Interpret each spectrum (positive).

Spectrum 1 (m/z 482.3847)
dominant, over 20%: 85.0286 [C4H5O2+]; 221.1177 [C13H17O3+]; 321.2062 | intermediate, 5 to 20%: 89.0598; 175.1119 [C12H15O+]; 203.1070 [C13H15O2+]; 227.2009 [C14H27O2+]; 277.1805 | minor, up to 5%: 81.0701; 99.0443; 121.1013; 133.0853; 137.0962; 161.0965; 465.3608
ID: Likely formula C28H48O5 ([M+NH4]+, ion C28H52NO5+). A better scan would help confirm this. (p = 0.83). RT = 11.6 min

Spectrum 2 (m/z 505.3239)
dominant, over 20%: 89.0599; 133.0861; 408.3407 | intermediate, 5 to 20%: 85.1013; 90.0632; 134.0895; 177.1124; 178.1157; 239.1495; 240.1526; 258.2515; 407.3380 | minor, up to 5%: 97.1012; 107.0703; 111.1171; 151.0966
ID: Composition C22H50NO9S+; not identified further. Likely class: Organic sulfuric acids and derivatives. What was isolated is the M+1 isotope of that ion. (p = 0.96). RT = 11.6 min

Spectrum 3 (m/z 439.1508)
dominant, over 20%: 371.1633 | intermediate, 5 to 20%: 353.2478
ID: Tentative formulas, best first: C21H28O8P+ 0.13; C26H24NaO5+ 0.12. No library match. RT = 11.9 min

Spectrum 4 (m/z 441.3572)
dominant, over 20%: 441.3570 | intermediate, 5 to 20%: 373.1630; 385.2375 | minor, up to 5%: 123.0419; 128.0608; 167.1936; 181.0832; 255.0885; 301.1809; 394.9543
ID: Composition C26H49O5+; not identified further. A better scan would help confirm this. RT = 12.0 min

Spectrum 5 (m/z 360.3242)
dominant, over 20%: 91.0544 [C7H7+]; 119.0859 [C9H11+]; 268.3004 [C18H38N+]; 360.3240 [C22H43NNaO+ precursor] | intermediate, 5 to 20%: 240.2692 [C16H34N+] | minor, up to 5%: 306.0759
ID: Tentatively the lipid FA 22:1 amide (C22H43NO, [M+Na]+). Another ion of the same compound would help confirm this. (p = 0.51). RT = 12.5 min

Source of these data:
Source given for the study: environmental samples
Instrument: Q Exactive
Sample: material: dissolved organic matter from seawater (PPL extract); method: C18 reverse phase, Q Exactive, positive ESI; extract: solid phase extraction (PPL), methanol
Study: Lab ETNP 2017 and 2018
